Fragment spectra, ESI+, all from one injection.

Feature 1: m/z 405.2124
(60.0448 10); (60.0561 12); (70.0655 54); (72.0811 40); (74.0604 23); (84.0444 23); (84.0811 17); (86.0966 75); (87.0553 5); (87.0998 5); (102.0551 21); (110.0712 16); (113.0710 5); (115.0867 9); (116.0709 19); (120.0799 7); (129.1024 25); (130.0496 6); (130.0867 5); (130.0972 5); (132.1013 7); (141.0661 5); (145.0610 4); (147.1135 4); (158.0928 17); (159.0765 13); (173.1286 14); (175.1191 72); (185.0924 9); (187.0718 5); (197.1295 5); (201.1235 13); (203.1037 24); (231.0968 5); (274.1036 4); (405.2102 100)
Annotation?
By mass alone: 173.1286 C8H17N2O2+, 159.0765 C6H11N2O3+, 158.0928 C6H12N3O2+, 145.0610 C5H9N2O3+, 141.0661 C6H9N2O2+, 130.0972 C5H12N3O+, 130.0867 C6H12NO2+, 130.0496 C5H8NO3+, 116.0709 C5H10NO2+, 115.0867 C5H11N2O+, 113.0710 C5H9N2O+, 110.0712 C5H8N3+, 102.0551 C4H8NO2+, 87.0553 C3H7N2O+, 86.0966 C5H12N+, 84.0811 C5H10N+, 84.0444 C4H6NO+, 74.0604 C3H8NO+, 72.0811 C4H10N+, 70.0655 C4H8N+, 60.0448 C2H6NO+. Possible markers: 110.0712 (histidine immonium), 86.0966 (leucine or isoleucine immonium), 84.0811 (lysine or pipecolate immonium). No formula scored well. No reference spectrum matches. Observed at 0.7 min.

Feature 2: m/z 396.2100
(51.9249 5); (58.0650 7) [C3H8N+]; (65.9723 7); (68.9643 6); (70.0655 51) [C4H8N+]; (72.0811 42) [C4H10N+]; (73.0845 6); (74.0603 9) [C3H8NO+]; (84.0445 16) [C4H6NO+]; (84.0810 14) [C5H10N+]; (86.0967 70) [C5H12N+]; (87.0558 8) [C3H7N2O+]; (101.0711 16) [C4H9N2O+]; (106.0473 7); (120.0809 37) [C8H10N+]; (129.1023 18); (136.0758 100) [C8H10NO+]; (142.1227 8) [C8H16NO+]; (159.1135 9) [C7H15N2O2+]; (166.0872 11) [C9H12NO2+]; (187.1071 8) [C8H15N2O3+]; (187.1443 86) [C9H19N2O2+]; (203.1021 13) [C8H15N2O4+ (loss of C9H16NNaO2)]; (215.1402 17); (231.0989 9); (249.2423 7)
Identity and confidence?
Tentative composition C17H31N3NaO6+. Another ion of the same compound would help confirm this. Confidence 0.50. Observed at 1.7 min.

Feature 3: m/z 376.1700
(70.0655 100) [C4H8N+]; (72.0812 49) [C4H10N+]; (74.0605 9) [C3H8NO+]; (84.0446 32) [C4H6NO+]; (84.0810 16) [C5H10N+]; (86.0966 83) [C5H12N+]; (87.0556 9) [C3H7N2O+]; (88.0395 17) [C3H6NO2+]; (102.0551 39) [C4H8NO2+]; (110.0716 4) [C5H8N3+]; (116.0707 9) [C5H10NO2+]; (120.0807 8) [C8H10N+]; (129.1023 24); (130.0503 8) [C5H8NO3+]; (130.0864 11) [C6H12NO2+]; (132.1020 37) [C6H14NO2+]; (133.0606 4) [C4H9N2O3+]; (136.0759 12) [C8H10NO+]; (139.0502 5) [C6H7N2O2+]; (147.1129 12) [C6H15N2O2+]; (157.0611 14) [C6H9N2O3+]; (181.0609 34) [C8H9N2O3+ (loss of C7H17NO5)]; (197.1291 4) [C10H17N2O2+ (loss of C5H9NO6)]; (199.0711 22) [C8H11N2O4+ (loss of C7H15NO4)]; (201.1238 12) [C9H17N2O3+ (loss of C6H9NO5)]; (215.1389 4) [C10H19N2O3+ (loss of C5H7NO5)]; (216.0982 10) [C8H14N3O4+ (loss of C7H12O4)]; (217.0822 51) [C8H13N2O5+ (loss of C7H13NO3)]; (233.1293 14) [C13H17N2O2+ (loss of C2H9NO6)]; (243.1344 10) [C11H19N2O4+ (loss of C4H7NO4)]; (244.0934 8) [C9H14N3O5+ (loss of C6H12O3)]; (245.0769 24) [C9H13N2O6+ (loss of C6H13NO2)]; (279.1344 30) [C14H19N2O4+ (loss of CH7NO4)]
Which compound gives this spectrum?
Likely formula C15H25N3O8 ([M+H]+, ion C15H26N3O8+). Class: Polypeptides. Confidence 0.96. Observed at 0.8 min.
Chance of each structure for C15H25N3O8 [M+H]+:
  Asp-Glu-Ile, CCC(C)C(NC(=O)C(CCC(=O)O)NC(=O)C(N)CC(=O)O)C(=O)O (0.12)
  Asp-Glu-Leu, CC(C)CC(NC(=O)C(CCC(=O)O)NC(=O)C(N)CC(=O)O)C(=O)O (0.10)
  Glu-Asp-Leu, CC(C)CC(NC(=O)C(CC(=O)O)NC(=O)C(N)CCC(=O)O)C(=O)O (0.03)
  not listed (0.75)

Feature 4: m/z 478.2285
(60.0449 4) [C2H6NO+]; (70.0655 98) [C4H8N+]; (72.0811 25) [C4H10N+]; (74.0604 7) [C3H8NO+]; (84.0446 18) [C4H6NO+]; (84.0810 21) [C5H10N+]; (86.0967 72) [C5H12N+]; (87.0554 5) [C3H7N2O+]; (87.0999 4); (101.0710 5) [C4H9N2O+]; (102.0551 13) [C4H8NO2+]; (104.0531 11); (110.0714 21) [C5H8N3+]; (120.0809 82) [C8H10N+]; (129.1023 16); (130.0500 11) [C5H8NO3+]; (147.1129 5) [C6H15N2O2+]; (165.1024 36) [C9H13N2O+]; (169.1335 6) [C9H17N2O+]; (173.1287 7) [C8H17N2O2+]; (187.1079 12) [C8H15N2O3+]; (201.1236 31) [C9H17N2O3+]; (202.1266 5); (203.1028 100) [C8H15N2O4+]; (213.0859 5); (217.0822 11) [C8H13N2O5+]; (217.1369 11); (229.1188 5) [C10H17N2O4+]; (231.0980 7) [C9H15N2O5+]; (245.0765 5) [C9H13N2O6+]; (276.1348 13) [C14H18N3O3+]
What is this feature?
Likely formula C22H31N5O7 ([M+H]+, ion C22H32N5O7+). Confidence 0.80. Observed at 0.7 min.
Chance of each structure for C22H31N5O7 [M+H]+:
  NC(=O)CCC(NC(=O)C(N)Cc1ccccc1)C(=O)N1CCCC1C(=O)NC(CO)C(=O)O (in silico) (0.19)
  not listed (0.81)

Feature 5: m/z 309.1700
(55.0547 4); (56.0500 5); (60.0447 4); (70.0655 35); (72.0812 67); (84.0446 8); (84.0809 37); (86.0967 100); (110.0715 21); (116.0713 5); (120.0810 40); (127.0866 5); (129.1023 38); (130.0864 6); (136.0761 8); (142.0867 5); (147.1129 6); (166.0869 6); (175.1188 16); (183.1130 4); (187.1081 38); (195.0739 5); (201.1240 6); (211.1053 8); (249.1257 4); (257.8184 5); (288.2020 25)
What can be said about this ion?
By mass alone: 147.1129 C6H15N2O2+, 136.0761 C8H10NO+, 130.0864 C6H12NO2+, 127.0866 C6H11N2O+, 120.0810 C8H10N+, 110.0715 C5H8N3+, 86.0967 C5H12N+, 84.0809 C5H10N+, 84.0446 C4H6NO+, 72.0812 C4H10N+, 70.0655 C4H8N+, 56.0500 C3H6N+. Possible markers: 120.0810 (phenylalanine immonium), 110.0715 (histidine immonium), 86.0967 (leucine or isoleucine immonium). No formula scored well. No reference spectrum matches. Observed at 1.0 min.

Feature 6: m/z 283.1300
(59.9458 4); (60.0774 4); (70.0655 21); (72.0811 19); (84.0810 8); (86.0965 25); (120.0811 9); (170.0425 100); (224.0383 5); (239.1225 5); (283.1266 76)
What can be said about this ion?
By mass alone: 120.0811 C8H10N+, 86.0965 C5H12N+, 84.0810 C5H10N+, 72.0811 C4H10N+, 70.0655 C4H8N+. Possible markers: 86.0965 (leucine or isoleucine immonium), 70.0655 (proline immonium). No formula scored well. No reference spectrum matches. Observed at 1.8 min.

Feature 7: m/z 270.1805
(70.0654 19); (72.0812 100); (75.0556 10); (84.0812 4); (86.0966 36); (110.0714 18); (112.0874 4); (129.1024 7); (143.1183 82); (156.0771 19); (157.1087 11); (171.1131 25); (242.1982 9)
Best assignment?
By mass alone: 171.1131 C8H15N2O2+, 156.0771 C6H10N3O2+, 143.1183 C7H15N2O+, 110.0714 C5H8N3+, 86.0966 C5H12N+, 75.0556 C2H7N2O+, 72.0812 C4H10N+, 70.0654 C4H8N+. Possible markers: 110.0714 (histidine immonium), 86.0966 (leucine or isoleucine immonium), 70.0654 (proline immonium). Tentative formulas, best first: C13H24N3O3+ (85% of fragment height). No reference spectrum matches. Observed at 1.3 min.

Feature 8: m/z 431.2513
(70.0655 26) [C4H8N+]; (72.0812 38) [C4H10N+]; (84.0446 8) [C4H6NO+]; (84.0809 7) [C5H10N+]; (86.0966 100) [C5H12N+]; (110.0715 6) [C5H8N3+]; (129.1028 10); (130.0499 6) [C5H8NO3+]; (143.1183 24) [C7H15N2O+]; (147.0770 7) [C5H11N2O3+]; (148.0608 12) [C5H10NO4+]; (171.1132 22) [C8H15N2O2+]; (185.1655 6) [C10H21N2O+]; (187.1446 6) [C9H19N2O2+]; (201.0871 11) [C8H13N2O4+]; (215.1396 8) [C10H19N2O3+]; (216.1432 7); (229.1551 5) [C11H21N2O3+]; (261.1447 26) [C11H21N2O5+ (loss of C8H14N2O2)]
What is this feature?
Likely formula C19H34N4O7 ([M+H]+, ion C19H35N4O7+). Confidence 0.85. Observed at 1.4 min.

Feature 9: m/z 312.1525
(56.0499 6) [C3H6N+]; (70.0655 29) [C4H8N+]; (72.0811 14) [C4H10N+]; (76.0533 1); (83.0608 2) [C4H7N2+]; (84.0445 8) [C4H6NO+]; (84.0809 8) [C5H10N+]; (86.0968 13) [C5H12N+]; (96.8806 2); (104.0529 12); (110.0714 10) [C5H8N3+]; (116.0705 8) [C5H10NO2+ (loss of C4H12N4O5)]; (119.0492 2); (120.0808 4); (127.1482 2); (129.1023 6); (136.0758 21); (141.1030 2) [C7H13N2O+ (loss of C2H9N3O6)]; (155.0425 7); (156.0773 2) [C6H10N3O2+ (loss of C3H12N2O5)]; (165.0552 2); (169.1337 18); (197.1282 7) [C8H15N5O+•]; (199.0690 28); (211.1055 2); (215.1397 3); (225.1217 2); (252.1762 2); (268.1255 2) [C7H18N5O6+ (loss of C2H4O)]; (282.1420 3) [C8H20N5O6+ (loss of CH2O)]; (312.1530 100) [C9H22N5O7+ (precursor)]
Best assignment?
Tentative composition C9H22N5O7+. Possibly formed in the source. Confidence 0.84. Observed at 0.8 min.

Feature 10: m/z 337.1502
(60.0448 5) [C2H6NO+]; (70.0655 27) [C4H8N+]; (72.0812 19) [C4H10N+]; (74.0603 5) [C3H8NO+]; (76.0395 7) [C2H6NO2+]; (84.0447 11) [C4H6NO+]; (84.0810 15) [C5H10N+]; (86.0966 57) [C5H12N+]; (88.0393 5) [C3H6NO2+]; (110.0714 11) [C5H8N3+]; (120.0809 100) [C8H10N+]; (129.1021 16); (130.0499 5) [C5H8NO3+]; (133.0609 16) [C4H9N2O3+]; (136.0757 7) [C8H10NO+]; (147.1131 5) [C6H15N2O2+ (loss of C9H6N2O3)]; (177.1025 84) [C10H13N2O+ (loss of C5H8N2O4)]; (204.1346 6); (205.0978 16) [C11H13N2O2+ (loss of C4H8N2O3)]; (319.1411 5) [C15H19N4O4+ (loss of H2O)]
Best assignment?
[M+H]+ of C15H20N4O5; a weak lead is NCC(=O)NC(Cc1ccccc1)C(=O)NCC(=O)NCC(=O)O or something close to it. Class: Polypeptides. Confidence 0.51. Observed at 0.6 min.
Chance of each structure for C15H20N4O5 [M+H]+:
  NCC(=O)NC(Cc1ccccc1)C(=O)NCC(=O)NCC(=O)O (0.51)
  not listed (0.49)

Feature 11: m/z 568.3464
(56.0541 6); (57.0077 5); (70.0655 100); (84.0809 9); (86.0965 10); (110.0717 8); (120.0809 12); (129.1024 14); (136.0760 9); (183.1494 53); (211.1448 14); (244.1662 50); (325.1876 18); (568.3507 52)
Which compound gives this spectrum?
By mass alone: 136.0760 C8H10NO+, 120.0809 C8H10N+, 86.0965 C5H12N+, 84.0809 C5H10N+, 70.0655 C4H8N+. Possible markers: 70.0655 (proline immonium). No formula scored well. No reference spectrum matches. Observed at 1.2 min.

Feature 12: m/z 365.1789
(60.0448 11) [C2H6NO+]; (70.0655 62) [C4H8N+]; (72.0812 42) [C4H10N+]; (74.0603 13) [C3H8NO+]; (84.0446 27) [C4H6NO+]; (84.0809 32) [C5H10N+]; (86.0966 69) [C5H12N+]; (88.0394 11) [C3H6NO2+]; (101.0710 8) [C4H9N2O+]; (102.0551 11) [C4H8NO2+]; (106.0496 8) [C3H8NO3+]; (110.0714 32) [C5H8N3+]; (115.0868 4) [C5H11N2O+]; (120.0809 78) [C8H10N+]; (129.0657 4) [C5H9N2O2+]; (129.1025 32); (130.0499 25) [C5H8NO3+]; (130.0864 5) [C6H12NO2+]; (136.0755 7) [C8H10NO+]; (138.0542 11); (143.1182 4) [C7H15N2O+]; (147.0766 22) [C5H11N2O3+]; (147.1127 10) [C6H15N2O2+]; (148.0603 15) [C5H10NO4+]; (156.0772 20) [C6H10N3O2+]; (169.0585 13) [C5H10N2NaO3+ (loss of C10H16N2O2)]; (191.1179 32) [C11H15N2O+ (loss of C4H11N2NaO4)]; (201.1237 10) [C9H17N2O3+ (loss of C6H9N2NaO2)]; (219.0967 8); (219.1145 5); (223.1552 4); (251.1504 9) [C12H19N4O2+ (loss of C3H7NaO3)]; (266.1115 48) [C10H17N3NaO4+ (loss of C5H9NO)]; (268.1268 16) [C10H19N3NaO4+ (loss of C5H7NO)]; (281.1519 4); (365.1806 100) [C15H26N4NaO5+ (precursor)]
Best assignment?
Likely formula C15H26N4O5 ([M+Na]+, ion C15H26N4NaO5+). Another ion of the same compound would help confirm this. Confidence 0.80. Observed at 0.6 min.

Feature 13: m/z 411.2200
(60.0449 4) [C2H6NO+]; (70.0655 28) [C4H8N+]; (72.0811 17) [C4H10N+]; (84.0445 13) [C4H6NO+]; (84.0809 20) [C5H10N+]; (86.0966 27) [C5H12N+]; (88.0395 3) [C3H6NO2+]; (102.0553 11) [C4H8NO2+]; (106.0497 3) [C3H8NO3+]; (110.0713 12) [C5H8N3+]; (116.0705 4) [C5H10NO2+]; (120.0809 17) [C8H10N+]; (124.0872 17) [C6H10N3+]; (129.1024 17); (130.0511 3) [C6H7N2Na+•]; (130.0865 3) [C6H12NO2+]; (136.0759 16) [C8H10NO+]; (142.0477 4) [C4H9NNaO3+]; (170.0929 19) [C7H12N3O2+]; (209.0887 3) [C5H13N4O5+]; (211.1046 5); (264.1680 27) [C12H23N3NaO2+ (loss of C5H9NO4)]; (292.1645 6) [C13H23N3NaO3+ (loss of C4H9NO3)]; (310.1728 26) [C13H25N3NaO4+ (loss of C4H7NO2)]; (315.1414 3); (349.2201 7) [C16H30N4NaO3+ (loss of CH2O3)]; (367.1963 5) [C15H28N4NaO5+ (loss of C2H4O)]; (411.2226 100) [C17H32N4NaO6+ (precursor)]
Annotation?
Likely formula C17H32N4O6 ([M+Na]+, ion C17H32N4NaO6+). Confidence 0.88. Observed at 1.3 min.

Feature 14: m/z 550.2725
(56.0499 4) [C3H6N+]; (60.0448 8) [C2H6NO+]; (70.0655 26) [C4H8N+]; (72.0811 24) [C4H10N+]; (74.0605 19) [C3H8NO+]; (76.8752 4); (84.0448 7) [C4H6NO+]; (84.0814 16) [C5H10N+]; (86.0966 100) [C5H12N+]; (94.0334 5); (101.0714 7) [C4H9N2O+]; (102.0553 16) [C4H8NO2+]; (110.0709 16) [C5H8N3+]; (120.0656 5) [C4H10NO3+]; (126.0555 5) [C6H8NO2+]; (129.1028 8); (136.0764 6) [C8H10NO+]; (147.1131 4) [C6H15N2O2+]; (159.0768 7) [C6H11N2O3+]; (185.0922 20) [C8H13N2O3+]; (187.1443 10) [C9H19N2O2+]; (189.0872 51) [C7H13N2O4+]; (201.1240 6) [C9H17N2O3+]; (203.1026 23) [C8H15N2O4+]; (203.1983 4); (215.1396 18) [C10H19N2O3+]; (217.0823 73) [C8H13N2O5+]; (218.0851 5); (221.1141 17) [C8H17N2O5+]; (255.3182 5); (295.9768 4); (298.1751 7); (330.1661 20) [C14H24N3O6+]
Annotation?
Tentative composition C22H40N5O11+. Confidence 0.74. Observed at 0.7 min.

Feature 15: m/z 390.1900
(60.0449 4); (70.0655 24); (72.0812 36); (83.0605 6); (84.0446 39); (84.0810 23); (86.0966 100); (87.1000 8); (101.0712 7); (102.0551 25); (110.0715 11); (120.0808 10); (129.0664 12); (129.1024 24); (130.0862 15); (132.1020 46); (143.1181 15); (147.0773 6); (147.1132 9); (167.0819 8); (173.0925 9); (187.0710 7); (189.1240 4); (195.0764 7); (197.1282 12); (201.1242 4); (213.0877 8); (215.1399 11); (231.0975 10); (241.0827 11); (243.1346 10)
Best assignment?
Tentative composition C15H33ClNO8+. This spectrum alone may not be enough to confirm it. Confidence 0.51. Observed at 1.1 min.

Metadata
Organism: Mus musculus
Acquired on: Q Exactive
Extract: methanol-water (1:1)
Method: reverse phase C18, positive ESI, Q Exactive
Project: ABX 3D Mouse Plates 1-16
